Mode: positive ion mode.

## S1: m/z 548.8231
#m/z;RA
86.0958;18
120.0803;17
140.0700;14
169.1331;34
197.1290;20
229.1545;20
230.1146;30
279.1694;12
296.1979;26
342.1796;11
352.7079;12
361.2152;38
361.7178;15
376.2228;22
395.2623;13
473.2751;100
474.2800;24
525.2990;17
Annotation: Fragments with one fitting formula: 120.0803 C8H10N+, 86.0958 C5H12N+. No formula scored well. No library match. RT = 174 s

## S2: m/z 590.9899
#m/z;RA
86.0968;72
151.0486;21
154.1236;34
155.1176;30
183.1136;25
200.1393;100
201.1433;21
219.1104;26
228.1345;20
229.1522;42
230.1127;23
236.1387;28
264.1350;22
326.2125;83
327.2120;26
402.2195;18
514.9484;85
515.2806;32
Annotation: Fragments with one fitting formula: 86.0968 C5H12N+. No formula scored well. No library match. RT = 183 s

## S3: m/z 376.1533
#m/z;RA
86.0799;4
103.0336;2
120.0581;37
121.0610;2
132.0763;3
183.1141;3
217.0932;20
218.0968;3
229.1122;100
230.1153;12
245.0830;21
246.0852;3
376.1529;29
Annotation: Ranked ion formulas (unconfirmed): C15H26N3O6S+, score 0.11. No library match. RT = 155 s

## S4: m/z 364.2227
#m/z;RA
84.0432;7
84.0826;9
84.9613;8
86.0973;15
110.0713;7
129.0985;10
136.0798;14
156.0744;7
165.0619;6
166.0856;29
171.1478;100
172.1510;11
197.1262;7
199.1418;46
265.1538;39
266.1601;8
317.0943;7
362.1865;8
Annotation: C19H30N3O4+; most likely C19H29N3O4 as [M+H]+. No structure assigned. RT = 98 s.
Peak formulas, by exact mass: 265.1538 C14H21N2O3+ | 171.1478 C9H19N2O+ | 166.0856 C9H12NO2+ | 110.0713 C5H8N3+ | 86.0973 C5H12N+ | 84.0432 C4H6NO+
Chance of each structure for C19H29N3O4 [M+H]+: 0.20 Val-Val-Phe, CC(C)C(N)C(=O)NC(C(=O)NC(Cc1ccccc1)C(=O)O)C(C)C | 0.80 not listed

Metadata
Organism listed for the study: Homo sapiens
Acquired on: maXis
Preparation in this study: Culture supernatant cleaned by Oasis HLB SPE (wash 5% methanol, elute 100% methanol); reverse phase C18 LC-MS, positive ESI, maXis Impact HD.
This injection: extract: SPE, 100% methanol elution; setting: aerobic; medium: tryptic soy broth; material: culture supernatant; method: C18 reverse phase, positive ESI, maXis Impact HD; strain: Staphylococcus epidermidis SK135
Title: HMP cultures full set
MassIVE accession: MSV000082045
